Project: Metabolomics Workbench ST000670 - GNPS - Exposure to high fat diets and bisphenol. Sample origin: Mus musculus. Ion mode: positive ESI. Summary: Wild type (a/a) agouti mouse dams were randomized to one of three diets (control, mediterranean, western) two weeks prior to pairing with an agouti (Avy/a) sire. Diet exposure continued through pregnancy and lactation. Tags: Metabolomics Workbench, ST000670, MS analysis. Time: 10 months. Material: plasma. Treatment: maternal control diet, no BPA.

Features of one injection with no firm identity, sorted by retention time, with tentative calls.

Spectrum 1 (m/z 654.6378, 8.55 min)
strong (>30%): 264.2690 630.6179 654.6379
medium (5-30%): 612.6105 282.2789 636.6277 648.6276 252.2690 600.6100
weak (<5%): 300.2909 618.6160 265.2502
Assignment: Likely formula C41H83NO4 ([M+H]+, ion C41H84NO4+). Class: Sphingolipids. (p = 0.77).
Peak formulas, by exact mass: 252.2690: C17H34N+ | 264.2690: C18H34N+ | 282.2789: C18H36NO+ | 600.6100: C41H78NO+ (3 H2O lost) | 636.6277: C41H82NO3+ (H2O lost) | 654.6379: C41H84NO4+ precursor

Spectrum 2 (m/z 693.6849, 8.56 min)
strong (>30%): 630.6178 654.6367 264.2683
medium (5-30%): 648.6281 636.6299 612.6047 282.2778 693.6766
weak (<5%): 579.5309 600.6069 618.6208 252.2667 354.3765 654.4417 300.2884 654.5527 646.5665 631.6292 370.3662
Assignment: Likely inorganic or metal-containing ion. (p = 0.80)

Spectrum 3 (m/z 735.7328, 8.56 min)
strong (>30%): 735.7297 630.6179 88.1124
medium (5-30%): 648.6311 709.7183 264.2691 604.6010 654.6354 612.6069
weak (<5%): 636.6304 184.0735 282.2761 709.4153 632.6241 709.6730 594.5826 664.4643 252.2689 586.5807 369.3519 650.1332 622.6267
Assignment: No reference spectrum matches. Formula candidates: C47H95N2O3+, score 0.12. By mass alone: 88.1124 C5H14N+.
